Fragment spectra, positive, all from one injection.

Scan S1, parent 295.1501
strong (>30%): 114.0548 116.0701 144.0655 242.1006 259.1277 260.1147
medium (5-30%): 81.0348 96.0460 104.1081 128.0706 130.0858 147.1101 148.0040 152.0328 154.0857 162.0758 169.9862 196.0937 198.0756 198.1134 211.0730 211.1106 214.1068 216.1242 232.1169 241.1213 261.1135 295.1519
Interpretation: Likely formula C11H22N2O7 ([M+H]+, ion C11H23N2O7+). A better scan would help confirm this. Eluted at 13 s.
Candidates for C11H22N2O7 [M+H]+, with the chance of each: NCCCC(NCC(=O)C(O)C(O)C(O)CO)C(=O)O 14% | NC(CCCNCC(=O)C(O)C(O)C(O)CO)C(=O)O (in silico) 11% | NC(CCCNCC1(O)OCC(O)C(O)C1O)C(=O)O 4% | not listed 71%
Peak formulas, by exact mass: 104.1081 C5H14NO+ | 114.0548 C5H8NO2+ | 116.0701 C5H10NO2+ | 128.0706 C6H10NO2+ | 130.0858 C6H12NO2+ | 144.0655 C6H10NO3+ | 154.0857 C8H12NO2+ | 162.0758 C6H12NO4+ | 198.0756 C9H12NO4+ (C2H11NO3 lost) | 198.1134 C10H16NO3+ (CH7NO4 lost) | 214.1068 C10H16NO4+ (CH7NO3 lost) | 216.1242 C10H18NO4+ (CH5NO3 lost) | 295.1519 C11H23N2O7+ (precursor)

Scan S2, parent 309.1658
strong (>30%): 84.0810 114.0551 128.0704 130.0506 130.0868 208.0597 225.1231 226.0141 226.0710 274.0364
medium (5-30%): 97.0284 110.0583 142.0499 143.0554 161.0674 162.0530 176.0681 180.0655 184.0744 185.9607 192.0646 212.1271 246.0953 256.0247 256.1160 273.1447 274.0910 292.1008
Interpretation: [M+H]+ of C12H24N2O7, probably fructosyl-lysine, NC(CCCCNCC(=O)C(O)C(O)C(O)CO)C(=O)O. A better scan would help confirm this. Eluted at 13 s.
Candidates for C12H24N2O7 [M+H]+, with the chance of each: fructosyl-lysine, NC(CCCCNCC(=O)C(O)C(O)C(O)CO)C(=O)O 76% | not listed 24%
Peak formulas, by exact mass: 84.0810 C5H10N+ | 97.0284 C5H5O2+ | 114.0551 C5H8NO2+ | 128.0704 C6H10NO2+ | 130.0506 C5H8NO3+ | 130.0868 C6H12NO2+ | 142.0499 C6H8NO3+ | 180.0655 C9H10NO3+ | 225.1231 C11H17N2O3+ (CH8O4 lost) | 273.1447 C12H21N2O5+ (2 H2O lost)

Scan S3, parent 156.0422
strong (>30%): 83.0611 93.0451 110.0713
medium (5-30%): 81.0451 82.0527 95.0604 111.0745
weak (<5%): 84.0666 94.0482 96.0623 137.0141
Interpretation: Low-mass fragments fit 93.0451 C5H5N2+, 81.0451 C4H5N2+. Eluted at 14 s.

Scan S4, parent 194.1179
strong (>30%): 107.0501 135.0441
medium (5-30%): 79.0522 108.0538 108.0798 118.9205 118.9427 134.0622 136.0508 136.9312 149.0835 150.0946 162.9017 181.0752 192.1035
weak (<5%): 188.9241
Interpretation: The ion is C11H16NO2+. A better scan would help confirm this. Eluted at 154 s.
Candidates for C11H16NO2 [M]+, with the chance of each: (4-carboxyphenyl)methyl-trimethylazanium, C[N+](C)(C)Cc1ccc(C(=O)O)cc1 24% | not listed 76%
Peak formulas, by exact mass: 107.0501 C7H7O+ (C4H9NO lost) | 135.0441 C8H7O2+ (C3H9N lost)

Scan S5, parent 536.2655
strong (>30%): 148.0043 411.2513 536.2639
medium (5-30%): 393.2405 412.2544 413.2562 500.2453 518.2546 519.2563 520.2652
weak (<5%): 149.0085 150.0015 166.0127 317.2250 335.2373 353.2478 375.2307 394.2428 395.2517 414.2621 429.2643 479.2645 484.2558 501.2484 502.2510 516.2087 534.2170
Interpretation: [M+Na]+ of C26H43NO7S; a weak lead is CC(CCC(=O)NCCS(=O)(=O)O)C1CCC2C3C(O)CC4CC(O)CCC4(C)C3CC(=O)C12C or something close to it. Likely class: Steroids and steroid derivatives. Eluted at 245 s.
Peak formulas, by exact mass: 148.0043 C2H7NNaO3S+ | 411.2513 C24H36NaO4+ | 518.2546 C26H41NNaO6S+ (H2O lost) | 536.2639 C26H43NNaO7S+ (precursor)

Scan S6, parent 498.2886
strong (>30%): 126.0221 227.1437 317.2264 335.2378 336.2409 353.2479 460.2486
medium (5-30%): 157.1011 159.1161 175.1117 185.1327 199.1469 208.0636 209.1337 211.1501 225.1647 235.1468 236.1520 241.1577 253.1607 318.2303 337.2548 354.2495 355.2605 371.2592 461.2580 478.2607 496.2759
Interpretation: The ion is C26H44NO6S+. Likely class: Steroids and steroid derivatives. A better scan would help confirm this. Eluted at 246 s.
Peak formulas, by exact mass: 126.0221 C2H8NO3S+ | 157.1011 C12H13+ | 175.1117 C12H15O+ | 185.1327 C14H17+ | 208.0636 C7H14NO4S+ | 209.1337 C16H17+ | 225.1647 C17H21+ | 227.1437 C16H19O+ | 317.2264 C24H29+ | 335.2378 C24H31O+ | 337.2548 C24H33O+ | 353.2479 C24H33O2+ | 371.2592 C24H35O3+

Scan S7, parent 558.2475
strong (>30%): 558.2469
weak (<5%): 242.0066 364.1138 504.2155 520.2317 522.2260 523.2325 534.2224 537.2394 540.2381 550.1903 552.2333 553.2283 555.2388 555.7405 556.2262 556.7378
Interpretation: Neutral losses: H2O to 540.2381, 2 H2O to 522.2260, 3 H2O to 504.2155. Eluted at 246 s.

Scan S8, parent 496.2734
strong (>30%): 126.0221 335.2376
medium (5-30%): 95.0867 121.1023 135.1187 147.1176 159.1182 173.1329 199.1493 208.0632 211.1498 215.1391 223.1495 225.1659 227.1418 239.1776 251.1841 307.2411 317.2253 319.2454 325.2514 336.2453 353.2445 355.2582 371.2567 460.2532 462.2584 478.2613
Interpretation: Likely formula C26H41NO6S ([M+H]+, ion C26H42NO6S+). Eluted at 250 s.
Peak formulas, by exact mass: 121.1023 C9H13+ | 126.0221 C2H8NO3S+ | 147.1176 C11H15+ | 173.1329 C13H17+ | 199.1493 C15H19+ | 208.0632 C7H14NO4S+ | 223.1495 C17H19+ | 251.1841 C16H27S+ | 319.2454 C21H35S+ | 335.2376 C24H31O+ | 460.2532 C26H38NO4S+ (2 H2O lost) | 478.2613 C26H40NO5S+ (H2O lost)

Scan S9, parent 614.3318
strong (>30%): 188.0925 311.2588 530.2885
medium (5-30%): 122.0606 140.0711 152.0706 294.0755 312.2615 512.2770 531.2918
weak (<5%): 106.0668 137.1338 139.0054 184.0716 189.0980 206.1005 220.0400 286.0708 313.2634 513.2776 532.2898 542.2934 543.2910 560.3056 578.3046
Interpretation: Ion formula probably C27H53NO12P+. Eluted at 353 s.
Candidates for C27H52NO12P [M+H]+, with the chance of each: CCCCCCC=CCCCCCCCC(=O)OCC(O)COP(=O)(O)OCCNCC1(O)OCC(O)C(O)C1O (in silico) 9% | CCCCCCC=CCCCCCCCC(=O)OC(CO)COP(=O)(O)OCCNCC1(O)OCC(O)C(O)C1O (in silico) 4% | not listed 87%
Peak formulas, by exact mass: 122.0606 C7H8NO+ | 140.0711 C7H10NO2+ | 152.0706 C8H10NO2+ | 188.0925 C8H14NO4+ | 311.2588 C19H35O3+ | 512.2770 C26H43NO7P+ | 530.2885 C26H45NO8P+ (CH8O4 lost)

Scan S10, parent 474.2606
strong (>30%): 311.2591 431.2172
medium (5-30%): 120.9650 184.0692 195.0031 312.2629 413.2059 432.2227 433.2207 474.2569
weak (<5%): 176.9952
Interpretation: A weak lead: LPE 16:1, C21H42NO7P, [M+Na]+. Eluted at 361 s.
Peak formulas, by exact mass: 195.0031 C3H9NaO6P+ | 311.2591 C19H35O3+ | 413.2059 C19H35NaO6P+ (C2H7NO lost) | 431.2172 C19H37NaO7P+ (C2H5N lost) | 474.2569 C21H42NNaO7P+ (precursor)

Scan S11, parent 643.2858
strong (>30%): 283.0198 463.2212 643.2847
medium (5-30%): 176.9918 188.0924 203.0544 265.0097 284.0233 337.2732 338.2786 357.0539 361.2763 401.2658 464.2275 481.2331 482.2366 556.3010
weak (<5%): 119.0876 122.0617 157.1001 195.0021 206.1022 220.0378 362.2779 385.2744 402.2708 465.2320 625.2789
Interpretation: A weak lead: LPI 20:4, C29H49O12P, [M+Na]+. Eluted at 365 s.
Peak formulas, by exact mass: 176.9918 C3H7NaO5P+ | 265.0097 C6H11NaO8P+ | 283.0198 C6H13NaO9P+ | 385.2744 C25H37O3+ | 463.2212 C23H37NaO6P+ | 481.2331 C23H39NaO7P+ | 643.2847 C29H49NaO12P+ (precursor)

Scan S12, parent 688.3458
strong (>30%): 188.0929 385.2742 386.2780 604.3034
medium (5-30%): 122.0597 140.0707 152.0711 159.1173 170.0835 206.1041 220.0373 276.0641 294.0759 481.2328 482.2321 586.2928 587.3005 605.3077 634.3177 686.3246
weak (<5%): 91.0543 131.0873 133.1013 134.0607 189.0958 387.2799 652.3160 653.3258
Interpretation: [M+H]+ of C33H54NO12P; a weak lead is CCC=CCC=CCC=CCC=CCC=CCC=CCCC(=O)OC(CO)COP(=O)(O)OCCNCC1(O)OCC(O)C(O)C1O or something close to it. Eluted at 367 s.
Candidates for C33H54NO12P [M+H]+, with the chance of each: CCC=CCC=CCC=CCC=CCC=CCC=CCCC(=O)OC(CO)COP(=O)(O)OCCNCC1(O)OCC(O)C(O)C1O 37% | CCC=CCC=CCC=CCC=CCC=CCC=CCCC(=O)OCC(O)COP(=O)(O)OCCNCC1(O)OCC(O)C(O)C1O 33% | not listed 30%
Peak formulas, by exact mass: 122.0597 C7H8NO+ | 133.1013 C10H13+ | 134.0607 C8H8NO+ | 140.0707 C7H10NO2+ | 152.0711 C8H10NO2+ | 159.1173 C12H15+ | 188.0929 C8H14NO4+ | 220.0373 C7H11NO5P+ | 276.0641 C10H15NO6P+ | 294.0759 C17H12NO4+ | 385.2742 C25H37O3+ | 481.2328 C24H35NO9+• | 482.2321 C24H37NO7P+ | 586.2928 C32H45NO7P+ | 587.3005 C29H48O10P+ | 604.3034 C32H47NO8P+ (CH8O4 lost) | 634.3177 C33H49NO9P+ (3 H2O lost)

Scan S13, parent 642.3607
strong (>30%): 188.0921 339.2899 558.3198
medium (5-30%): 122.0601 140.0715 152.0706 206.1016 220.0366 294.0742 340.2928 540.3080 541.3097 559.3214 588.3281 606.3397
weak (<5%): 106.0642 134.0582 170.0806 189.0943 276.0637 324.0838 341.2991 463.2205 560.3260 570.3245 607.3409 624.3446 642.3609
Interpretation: Low-mass fragments fit 140.0715 C7H10NO2+, 122.0601 C7H8NO+. Eluted at 382 s.

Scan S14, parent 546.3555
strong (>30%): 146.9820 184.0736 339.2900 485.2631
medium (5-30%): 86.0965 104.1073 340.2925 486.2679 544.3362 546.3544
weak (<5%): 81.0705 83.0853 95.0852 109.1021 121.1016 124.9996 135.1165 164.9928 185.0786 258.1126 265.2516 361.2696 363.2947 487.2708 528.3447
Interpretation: Likely formula C28H52NO7P ([M+H]+, ion C28H53NO7P+). Eluted at 390 s.
Peak formulas, by exact mass: 86.0965 C5H12N+ | 104.1073 C5H14NO+ | 124.9996 C2H6O4P+ | 184.0736 C5H15NO4P+ | 339.2900 C21H39O3+ | 546.3544 C28H53NO7P+ (precursor)

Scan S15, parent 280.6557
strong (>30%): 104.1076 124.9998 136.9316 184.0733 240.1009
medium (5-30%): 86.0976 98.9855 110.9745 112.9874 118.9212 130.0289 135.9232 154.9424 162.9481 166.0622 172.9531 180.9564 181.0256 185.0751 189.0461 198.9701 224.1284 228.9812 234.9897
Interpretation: Reads as inorganic or metal-containing ion. A better scan would help confirm this. Eluted at 390 s.

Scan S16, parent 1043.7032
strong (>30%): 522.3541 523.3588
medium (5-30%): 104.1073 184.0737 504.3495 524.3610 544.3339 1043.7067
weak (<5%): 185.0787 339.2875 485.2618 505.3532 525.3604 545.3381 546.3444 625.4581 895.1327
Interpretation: The ion is C52H105N2O14P2+. Some main peaks are unassigned, so the spectrum may be mixed. Eluted at 397 s.

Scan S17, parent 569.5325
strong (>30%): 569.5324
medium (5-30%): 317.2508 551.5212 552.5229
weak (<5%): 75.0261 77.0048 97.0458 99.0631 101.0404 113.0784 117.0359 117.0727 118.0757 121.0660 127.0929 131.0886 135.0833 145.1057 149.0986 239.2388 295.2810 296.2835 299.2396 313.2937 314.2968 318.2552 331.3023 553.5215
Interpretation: Neutral losses: H2O to 551.5212. Eluted at 503 s.

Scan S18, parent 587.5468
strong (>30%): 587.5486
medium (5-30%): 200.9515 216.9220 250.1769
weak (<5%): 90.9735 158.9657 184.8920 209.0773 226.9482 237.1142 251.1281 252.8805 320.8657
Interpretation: Reads as inorganic or metal-containing ion. Eluted at 568 s.

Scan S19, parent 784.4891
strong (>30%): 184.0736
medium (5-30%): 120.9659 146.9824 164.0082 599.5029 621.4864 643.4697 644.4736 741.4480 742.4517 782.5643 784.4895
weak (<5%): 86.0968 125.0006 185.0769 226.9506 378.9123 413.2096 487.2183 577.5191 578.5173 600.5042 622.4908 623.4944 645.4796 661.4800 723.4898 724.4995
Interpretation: Ion formula probably C43H72NNaO8P+. Likely class: Glycerophospholipids. Eluted at 570 s.
Peak formulas, by exact mass: 146.9824 C2H5NaO4P+ | 164.0082 C2H8NNaO4P+ | 643.4697 C41H64NaO4+ | 741.4480 C41H67NaO8P+ (C2H5N lost) | 784.4895 C43H72NNaO8P+ (precursor)

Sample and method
Organism or sample type: Mus musculus
Instrument: maXis
Preparation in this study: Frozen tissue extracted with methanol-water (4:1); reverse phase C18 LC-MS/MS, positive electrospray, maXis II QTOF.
Run details: method: C18 reverse phase, ESI positive, maXis II; medium: protein restricted; extract: methanol-water (4:1); treatment: gavage of labeled Leu-CA; sex: male; material: liver; latitude and longitude as deposited: 32.88 N, 117.23 W
Study: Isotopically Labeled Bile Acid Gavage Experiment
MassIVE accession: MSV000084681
